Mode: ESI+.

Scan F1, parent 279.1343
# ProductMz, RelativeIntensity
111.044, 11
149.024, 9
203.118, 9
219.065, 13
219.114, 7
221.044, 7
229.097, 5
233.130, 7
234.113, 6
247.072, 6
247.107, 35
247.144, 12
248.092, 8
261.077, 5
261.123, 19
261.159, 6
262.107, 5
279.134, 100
Ion formula probably C14H19N2O4+. Eluted at 189 s.
Peaks:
  279.134 = precursor
  262.107 = C14H16NO4+ loss of NH3
  261.123 = C14H17N2O3+ loss of H2O
  248.092 = C13H14NO4+ loss of CH5N
  247.107 = C13H15N2O3+ loss of CH4O
  234.113 = C13H16NO3+ loss of CH3NO
  229.097 = C13H13N2O2+ loss of CH6O2
  219.065 = C12H11O4+ loss of C2H8N2
  203.118 = C12H15N2O+ loss of C2H4O3
  149.024 = C8H5O3+ loss of C6H14N2O
  111.044 = C6H7O2+ loss of C8H12N2O2

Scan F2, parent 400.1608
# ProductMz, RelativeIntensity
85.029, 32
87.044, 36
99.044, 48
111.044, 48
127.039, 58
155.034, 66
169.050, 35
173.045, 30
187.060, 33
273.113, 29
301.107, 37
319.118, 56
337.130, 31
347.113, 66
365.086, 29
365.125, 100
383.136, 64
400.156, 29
Likely formula C18H22O9 ([M+NH4]+, ion C18H26NO9+). Eluted at 185 s.
Peaks:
  400.156 = precursor
  347.113 = C18H19O7+ loss of 2 H2O + NH3
  319.118 = C17H19O6+ loss of CH7NO3
  301.107 = C17H17O5+ loss of CH9NO4
  273.113 = C16H17O4+ loss of C2H9NO5
  187.060 = C8H11O5+
  173.045 = C7H9O5+
  169.050 = C8H9O4+
  155.034 = C7H7O4+
  127.039 = C6H7O3+
  111.044 = C6H7O2+
  99.044 = C5H7O2+
  87.044 = C4H7O2+
  85.029 = C4H5O2+

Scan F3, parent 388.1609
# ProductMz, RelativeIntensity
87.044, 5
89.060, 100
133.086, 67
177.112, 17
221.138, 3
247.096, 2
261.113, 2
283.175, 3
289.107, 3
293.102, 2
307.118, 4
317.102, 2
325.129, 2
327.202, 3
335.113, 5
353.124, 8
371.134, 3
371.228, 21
Likely formula C17H22O9 ([M+NH4]+, ion C17H26NO9+). Eluted at 202 s.
Peaks:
  353.124 = C17H21O8+ loss of H2O + NH3
  335.113 = C17H19O7+ loss of 2 H2O + NH3
  177.112 = C8H17O4+
  133.086 = C6H13O3+
  89.060 = C4H9O2+
  87.044 = C4H7O2+

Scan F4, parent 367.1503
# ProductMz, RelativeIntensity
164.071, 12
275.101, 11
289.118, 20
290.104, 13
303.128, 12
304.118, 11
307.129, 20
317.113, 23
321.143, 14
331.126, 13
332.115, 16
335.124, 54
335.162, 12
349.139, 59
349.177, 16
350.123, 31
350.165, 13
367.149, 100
Likely formula C17H22N2O7 ([M+H]+, ion C17H23N2O7+). This scan alone may not settle the call. Eluted at 201 s.
Peaks:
  367.149 = precursor
  350.123 = C17H20NO7+ loss of NH3
  349.139 = C17H21N2O6+ loss of H2O
  335.124 = C16H19N2O6+ loss of CH4O
  317.113 = C16H17N2O5+ loss of CH6O2
  307.129 = C15H19N2O5+ loss of C2H4O2
  304.118 = C16H18NO5+ loss of CH5NO2
  290.104 = C15H16NO5+ loss of C2H7NO2
  289.118 = C15H17N2O4+ loss of C2H6O3
  275.101 = C11H17NO7+•
  164.071 = C9H10NO2+

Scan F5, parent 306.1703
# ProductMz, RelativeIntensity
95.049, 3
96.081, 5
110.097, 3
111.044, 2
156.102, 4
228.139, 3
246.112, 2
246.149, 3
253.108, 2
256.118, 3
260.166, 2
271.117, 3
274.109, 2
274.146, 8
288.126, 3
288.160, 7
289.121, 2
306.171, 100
Ion formula probably C17H24NO4+. Eluted at 193 s.
Peaks:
  306.171 = precursor
  288.160 = C17H22NO3+ loss of H2O
  246.149 = C15H20NO2+ loss of C2H4O2
  228.139 = C15H18NO+ loss of C2H6O3
  156.102 = C8H14NO2+ loss of C9H10O2
  111.044 = C6H7O2+ loss of C11H17NO2
  110.097 = C7H12N+ loss of C10H12O4
  96.081 = C6H10N+
  95.049 = C6H7O+

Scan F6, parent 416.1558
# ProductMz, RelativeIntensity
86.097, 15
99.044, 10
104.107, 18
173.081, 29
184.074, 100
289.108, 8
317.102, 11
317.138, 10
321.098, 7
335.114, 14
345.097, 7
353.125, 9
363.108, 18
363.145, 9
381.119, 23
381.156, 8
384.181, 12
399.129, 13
Losses from the precursor: NH3 to 399.129, H2O + NH3 to 381.119. Ranked ion formulas (unconfirmed): C18H26NO10+, score 0.86. If C18H26NO10+: peaks explained: 399.129 C18H23O10+, 381.119 C18H21O9+, 363.108 C18H19O8+, 345.097 C18H17O7+, 335.114 C17H19O7+, 321.098 C16H17O7+, 317.102 C17H17O6+, 289.108 C16H17O5+, 173.081 C8H13O4+, 99.044 C5H7O2+. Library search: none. Eluted at 174 s.

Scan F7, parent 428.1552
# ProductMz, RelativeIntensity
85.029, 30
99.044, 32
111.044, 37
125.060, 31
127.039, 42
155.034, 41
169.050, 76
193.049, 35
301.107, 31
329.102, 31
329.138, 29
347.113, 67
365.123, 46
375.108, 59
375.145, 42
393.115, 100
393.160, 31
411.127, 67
Likely formula C19H22O10 ([M+NH4]+, ion C19H26NO10+). Eluted at 185 s.
Peaks:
  375.108 = C19H19O8+ loss of 2 H2O + NH3
  365.123 = C18H21O8+ loss of CH5NO2
  347.113 = C18H19O7+ loss of CH7NO3
  329.102 = C18H17O6+ loss of CH9NO4
  301.107 = C17H17O5+ loss of C2H9NO5
  193.049 = C10H9O4+
  169.050 = C8H9O4+
  155.034 = C7H7O4+
  127.039 = C6H7O3+
  125.060 = C7H9O2+
  111.044 = C6H7O2+
  99.044 = C5H7O2+
  85.029 = C4H5O2+

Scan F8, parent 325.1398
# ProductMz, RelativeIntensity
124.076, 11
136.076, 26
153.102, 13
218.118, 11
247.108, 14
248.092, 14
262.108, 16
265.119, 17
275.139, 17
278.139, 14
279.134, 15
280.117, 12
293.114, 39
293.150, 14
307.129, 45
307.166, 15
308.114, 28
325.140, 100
Ion formula C15H21N2O6+; adduct and structure open. This scan alone may not settle the call. Eluted at 179 s.
Peaks:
  325.140 = precursor
  307.129 = C15H19N2O5+ loss of H2O
  293.114 = C14H17N2O5+ loss of CH4O
  279.134 = C14H19N2O4+ loss of CH2O2
  265.119 = C13H17N2O4+ loss of C2H4O2
  262.108 = C14H16NO4+ loss of CH5NO2
  248.092 = C13H14NO4+ loss of C2H7NO2
  247.108 = C13H15N2O3+ loss of C2H6O3
  218.118 = C13H16NO2+ loss of C2H5NO4
  153.102 = C8H13N2O+ loss of C7H8O5
  136.076 = C8H10NO+ loss of C7H11NO5
  124.076 = C7H10NO+

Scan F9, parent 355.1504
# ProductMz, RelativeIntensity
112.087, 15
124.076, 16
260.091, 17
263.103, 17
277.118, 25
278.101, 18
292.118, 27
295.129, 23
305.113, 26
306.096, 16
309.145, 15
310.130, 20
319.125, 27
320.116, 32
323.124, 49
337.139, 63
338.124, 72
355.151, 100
Ion formula probably C16H23N2O7+. Eluted at 179 s.
Peaks:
  355.151 = precursor
  338.124 = C16H20NO7+ loss of NH3
  337.139 = C16H21N2O6+ loss of H2O
  323.124 = C15H19N2O6+ loss of CH4O
  310.130 = C15H20NO6+ loss of CH3NO
  309.145 = C15H21N2O5+ loss of CH2O2
  305.113 = C15H17N2O5+ loss of CH6O2
  295.129 = C14H19N2O5+ loss of C2H4O2
  292.118 = C15H18NO5+ loss of CH5NO2
  277.118 = C14H17N2O4+ loss of C2H6O3
  263.103 = C13H15N2O4+ loss of C3H8O3
  124.076 = C7H10NO+

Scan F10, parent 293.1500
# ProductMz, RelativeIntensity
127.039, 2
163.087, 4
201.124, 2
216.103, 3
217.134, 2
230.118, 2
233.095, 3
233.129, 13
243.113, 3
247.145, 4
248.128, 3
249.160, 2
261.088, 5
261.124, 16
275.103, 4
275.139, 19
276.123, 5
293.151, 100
Ion formula C15H21N2O4+; adduct and structure open. This scan alone may not settle the call. Eluted at 199 s.
Peaks:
  293.151 = precursor
  276.123 = C15H18NO4+ loss of NH3
  275.139 = C15H19N2O3+ loss of H2O
  261.124 = C14H17N2O3+ loss of CH4O
  249.160 = C14H21N2O2+ loss of CO2
  248.128 = C14H18NO3+ loss of CH3NO
  247.145 = C14H19N2O2+ loss of CH2O2
  243.113 = C14H15N2O2+ loss of CH6O2
  233.129 = C13H17N2O2+ loss of C2H4O2
  230.118 = C14H16NO2+ loss of CH5NO2
  217.134 = C13H17N2O+ loss of C2H4O3
  216.103 = C13H14NO2+ loss of C2H7NO2
  201.124 = C9H17N2O3+ loss of C6H4O
  163.087 = C9H11N2O+ loss of C6H10O3
  127.039 = C6H7O3+ loss of C9H14N2O

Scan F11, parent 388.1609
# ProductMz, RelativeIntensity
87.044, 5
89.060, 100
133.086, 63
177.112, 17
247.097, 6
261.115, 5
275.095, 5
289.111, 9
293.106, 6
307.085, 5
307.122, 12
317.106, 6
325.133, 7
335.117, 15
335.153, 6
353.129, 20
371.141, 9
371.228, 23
Likely formula C17H22O9 ([M+NH4]+, ion C17H26NO9+). Class: Prenol lipids. This scan alone may not settle the call. Eluted at 196 s.
Peaks:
  247.097 = C14H15O4+ loss of C3H11NO5
  177.112 = C8H17O4+
  133.086 = C6H13O3+
  89.060 = C4H9O2+
  87.044 = C4H7O2+

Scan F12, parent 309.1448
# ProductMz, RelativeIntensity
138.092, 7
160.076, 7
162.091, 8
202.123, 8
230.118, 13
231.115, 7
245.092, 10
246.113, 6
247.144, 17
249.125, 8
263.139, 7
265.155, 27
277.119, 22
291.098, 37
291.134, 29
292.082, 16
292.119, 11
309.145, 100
Ion formula C15H21N2O5+; adduct and structure open. This scan alone may not settle the call. Eluted at 181 s.
Peaks:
  309.145 = precursor
  292.119 = C15H18NO5+ loss of NH3
  291.134 = C15H19N2O4+ loss of H2O
  277.119 = C14H17N2O4+ loss of CH4O
  265.155 = C14H21N2O3+ loss of CO2
  263.139 = C14H19N2O3+ loss of CH2O2
  249.125 = C13H17N2O3+ loss of C2H4O2
  247.144 = C14H19N2O2+ loss of CH2O3
  246.113 = C14H16NO3+ loss of CH5NO2
  245.092 = C13H13N2O3+ loss of C2H8O2
  230.118 = C14H16NO2+ loss of CH5NO3
  202.123 = C13H16NO+ loss of C2H5NO4
  162.091 = C10H12NO+ loss of C5H9NO4
  160.076 = C10H10NO+ loss of C5H11NO4
  138.092 = C8H12NO+ loss of C7H9NO4

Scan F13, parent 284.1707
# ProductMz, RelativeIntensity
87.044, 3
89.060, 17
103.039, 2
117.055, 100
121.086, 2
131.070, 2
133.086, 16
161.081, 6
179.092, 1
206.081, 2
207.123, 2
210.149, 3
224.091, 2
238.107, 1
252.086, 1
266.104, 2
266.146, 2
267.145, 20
[M+NH4]+ of C11H22O7; best candidate, uncertain: COC(=O)COCCOCCOCCOCCO. Class: Carboxylic acids and derivatives. Eluted at 195 s.
Peaks:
  267.145 = C11H23O7+ loss of NH3
  133.086 = C6H13O3+ loss of C5H13NO4
  117.055 = C5H9O3+ loss of C6H17NO4
  89.060 = C4H9O2+ loss of C7H17NO5
Possible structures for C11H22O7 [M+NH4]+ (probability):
  COC(=O)COCCOCCOCCOCCO: 69%
  something else: 31%

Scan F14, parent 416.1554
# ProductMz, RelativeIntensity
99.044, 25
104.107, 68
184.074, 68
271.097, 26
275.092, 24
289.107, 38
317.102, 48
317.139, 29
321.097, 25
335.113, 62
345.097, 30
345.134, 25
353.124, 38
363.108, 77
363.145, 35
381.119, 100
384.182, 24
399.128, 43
Losses from the precursor: H2O + NH3 to 381.119. Ranked ion formulas (unconfirmed): C18H26NO10+, score 0.82. If C18H26NO10+: main product ions: 381.119 C18H21O9+, 363.108 C18H19O8+, 353.124 C17H21O8+, 345.097 C18H17O7+, 335.113 C17H19O7+, 321.097 C16H17O7+, 317.102 C17H17O6+, 289.107 C16H17O5+, 275.092 C15H15O5+, 271.097 C16H15O4+, 99.044 C5H7O2+. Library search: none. Eluted at 180 s.

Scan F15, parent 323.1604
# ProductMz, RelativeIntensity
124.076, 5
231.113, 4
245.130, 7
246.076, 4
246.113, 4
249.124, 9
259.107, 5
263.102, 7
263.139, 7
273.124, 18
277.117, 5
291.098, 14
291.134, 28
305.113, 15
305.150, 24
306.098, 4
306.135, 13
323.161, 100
Ion formula probably C16H23N2O5+. Eluted at 200 s.
Peaks:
  323.161 = precursor
  305.150 = C16H21N2O4+ loss of H2O
  291.134 = C15H19N2O4+ loss of CH4O
  273.124 = C15H17N2O3+ loss of CH6O2
  263.139 = C14H19N2O3+ loss of C2H4O2
  263.102 = C13H15N2O4+ loss of C3H8O
  249.124 = C13H17N2O3+ loss of C3H6O2
  246.113 = C14H16NO3+ loss of C2H7NO2
  246.076 = C13H12NO4+ loss of C3H11NO
  231.113 = C13H15N2O2+ loss of C3H8O3
  124.076 = C7H10NO+ loss of C9H13NO4

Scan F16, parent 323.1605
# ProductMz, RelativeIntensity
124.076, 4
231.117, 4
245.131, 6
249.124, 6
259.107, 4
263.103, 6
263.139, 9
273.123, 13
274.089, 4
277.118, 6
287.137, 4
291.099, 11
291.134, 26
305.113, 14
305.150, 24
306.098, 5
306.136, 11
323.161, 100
Ion formula probably C16H23N2O5+. Eluted at 195 s.
Peaks:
  323.161 = precursor
  305.150 = C16H21N2O4+ loss of H2O
  291.134 = C15H19N2O4+ loss of CH4O
  277.118 = C14H17N2O4+ loss of C2H6O
  273.123 = C15H17N2O3+ loss of CH6O2
  263.139 = C14H19N2O3+ loss of C2H4O2
  263.103 = C13H15N2O4+ loss of C3H8O
  249.124 = C13H17N2O3+ loss of C3H6O2
  124.076 = C7H10NO+ loss of C9H13NO4

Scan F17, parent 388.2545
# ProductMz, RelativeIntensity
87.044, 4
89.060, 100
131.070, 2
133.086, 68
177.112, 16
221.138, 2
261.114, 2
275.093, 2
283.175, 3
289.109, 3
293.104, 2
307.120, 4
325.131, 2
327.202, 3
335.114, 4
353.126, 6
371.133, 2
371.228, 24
[M+NH4]+ of C16H34O9, probably Octaethylene glycol, OCCOCCOCCOCCOCCOCCOCCOCCO. Eluted at 205 s.
Peaks:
  371.228 = C16H35O9+ loss of NH3
  177.112 = C8H17O4+ (*CCOCCOCCOCCO)
  133.086 = C6H13O3+ (*CCOCCOCCO)
  89.060 = C4H9O2+ (*CCOCCO)
  87.044 = C4H7O2+
Possible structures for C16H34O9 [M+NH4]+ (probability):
  Octaethylene glycol, OCCOCCOCCOCCOCCOCCOCCOCCO: 89%
  something else: 11%

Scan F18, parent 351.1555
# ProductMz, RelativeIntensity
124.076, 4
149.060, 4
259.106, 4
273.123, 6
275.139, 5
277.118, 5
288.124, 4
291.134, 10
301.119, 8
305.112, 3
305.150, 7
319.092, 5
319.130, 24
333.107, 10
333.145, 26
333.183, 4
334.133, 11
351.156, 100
Ion formula probably C17H23N2O6+. Eluted at 184 s.
Peaks:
  351.156 = precursor
  333.145 = C17H21N2O5+ loss of H2O
  319.130 = C16H19N2O5+ loss of CH4O
  305.150 = C16H21N2O4+ loss of CH2O2
  301.119 = C16H17N2O4+ loss of CH6O2
  291.134 = C15H19N2O4+ loss of C2H4O2
  288.124 = C16H18NO4+ loss of CH5NO2
  277.118 = C14H17N2O4+ loss of C3H6O2
  275.139 = C15H19N2O3+ loss of C2H4O3
  273.123 = C15H17N2O3+ loss of C2H6O3
  259.106 = C11H17NO6+•
  149.060 = C9H9O2+
  124.076 = C7H10NO+

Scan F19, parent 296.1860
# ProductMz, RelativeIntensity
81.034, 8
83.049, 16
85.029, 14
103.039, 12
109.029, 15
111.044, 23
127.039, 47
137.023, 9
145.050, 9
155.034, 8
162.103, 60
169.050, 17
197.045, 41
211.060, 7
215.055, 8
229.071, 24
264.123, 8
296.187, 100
By mass alone: 169.050 C8H9O4+, 162.103 C9H12N3+, 155.034 C7H7O4+, 145.050 C6H9O4+, 127.039 C6H7O3+, 111.044 C6H7O2+, 109.029 C6H5O2+, 103.039 C4H7O3+, 85.029 C4H5O2+, 83.049 C5H7O+, 81.034 C5H5O+. No confident formula. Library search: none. Eluted at 198 s.

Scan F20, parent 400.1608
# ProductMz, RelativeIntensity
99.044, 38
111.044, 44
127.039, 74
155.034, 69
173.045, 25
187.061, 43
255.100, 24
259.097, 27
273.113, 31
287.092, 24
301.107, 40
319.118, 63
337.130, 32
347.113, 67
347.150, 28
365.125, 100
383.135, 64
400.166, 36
Likely formula C18H22O9 ([M+NH4]+, ion C18H26NO9+). Eluted at 197 s.
Peaks:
  347.113 = C18H19O7+ loss of 2 H2O + NH3
  319.118 = C17H19O6+ loss of CH7NO3
  301.107 = C17H17O5+ loss of CH9NO4
  287.092 = C16H15O5+ loss of C2H11NO4
  273.113 = C16H17O4+ loss of C2H9NO5
  259.097 = C15H15O4+ loss of C3H11NO5
  187.061 = C8H11O5+
  173.045 = C7H9O5+
  155.034 = C7H7O4+
  127.039 = C6H7O3+
  111.044 = C6H7O2+
  99.044 = C5H7O2+

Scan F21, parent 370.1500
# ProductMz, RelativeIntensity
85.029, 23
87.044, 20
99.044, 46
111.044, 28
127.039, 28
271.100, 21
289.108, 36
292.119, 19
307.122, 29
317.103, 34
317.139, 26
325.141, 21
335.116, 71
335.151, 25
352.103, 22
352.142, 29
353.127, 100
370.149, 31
Likely formula C17H20O8 ([M+NH4]+, ion C17H24NO8+). Eluted at 173 s.

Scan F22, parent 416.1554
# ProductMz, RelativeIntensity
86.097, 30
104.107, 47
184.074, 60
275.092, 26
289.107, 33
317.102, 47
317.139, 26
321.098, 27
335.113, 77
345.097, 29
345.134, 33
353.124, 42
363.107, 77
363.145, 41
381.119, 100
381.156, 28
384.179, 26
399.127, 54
Losses from the precursor: H2O + NH3 to 381.119. Ranked ion formulas (unconfirmed): C18H26NO10+, score 0.83. If C18H26NO10+: fragment formulas: 381.119 C18H21O9+, 363.107 C18H19O8+, 353.124 C17H21O8+, 345.097 C18H17O7+, 335.113 C17H19O7+, 321.098 C16H17O7+, 317.102 C17H17O6+, 289.107 C16H17O5+, 275.092 C15H15O5+. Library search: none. Eluted at 186 s.

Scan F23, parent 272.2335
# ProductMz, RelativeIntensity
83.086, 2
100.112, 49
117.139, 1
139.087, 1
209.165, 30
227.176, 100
Losses from the precursor: C2H7N to 227.176. Ranked ion formulas (unconfirmed): C14H30N3O2+, score 0.88. The first would be C14H29N3O2 as [M+H]+. If C14H30N3O2+: peaks explained: 227.176 C12H23N2O2+, 209.165 C12H21N2O+, 100.112 C6H14N+. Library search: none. Eluted at 170 s.

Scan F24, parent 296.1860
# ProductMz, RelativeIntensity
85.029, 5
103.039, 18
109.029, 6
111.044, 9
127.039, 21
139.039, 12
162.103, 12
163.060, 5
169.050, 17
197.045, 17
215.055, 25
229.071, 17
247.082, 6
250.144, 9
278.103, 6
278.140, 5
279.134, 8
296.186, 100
Losses from the precursor: C2H6O to 250.144. By mass alone: 169.050 C8H9O4+, 162.103 C9H12N3+, 139.039 C7H7O3+, 127.039 C6H7O3+, 111.044 C6H7O2+, 109.029 C6H5O2+, 103.039 C4H7O3+, 85.029 C4H5O2+. No confident formula. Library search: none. Eluted at 184 s.

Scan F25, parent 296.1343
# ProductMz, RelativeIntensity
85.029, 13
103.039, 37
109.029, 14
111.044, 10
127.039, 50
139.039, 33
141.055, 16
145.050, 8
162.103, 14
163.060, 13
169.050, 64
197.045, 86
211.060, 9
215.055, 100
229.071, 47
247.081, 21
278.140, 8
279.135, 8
Likely formula C11H18O8 ([M+NH4]+, ion C11H22NO8+). Eluted at 193 s.
Peaks:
  247.081 = C10H15O7+ loss of CH7NO
  229.071 = C10H13O6+ loss of CH9NO2
  215.055 = C9H11O6+ loss of C2H11NO2
  211.060 = C10H11O5+ loss of CH11NO3
  197.045 = C9H9O5+ loss of C2H13NO3
  169.050 = C8H9O4+ loss of C3H13NO4
  163.060 = C6H11O5+ loss of C5H11NO3
  145.050 = C6H9O4+ loss of C5H13NO4
  141.055 = C7H9O3+ loss of C4H13NO5
  139.039 = C7H7O3+ loss of C4H15NO5
  127.039 = C6H7O3+ loss of C5H15NO5
  111.044 = C6H7O2+ loss of C5H15NO6
  109.029 = C6H5O2+ loss of C5H17NO6
  103.039 = C4H7O3+ loss of C7H15NO5
  85.029 = C4H5O2+

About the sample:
Source given for the study: Ocean Environmental Samples
Acquired on: Q Exactive
Study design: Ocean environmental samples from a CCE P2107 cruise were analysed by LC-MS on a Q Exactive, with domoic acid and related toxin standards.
Setting: ocean, CCE P2107 cruise
Method: Q Exactive
Dataset: 220420 CCEP2107JA EnvMetabOrbi
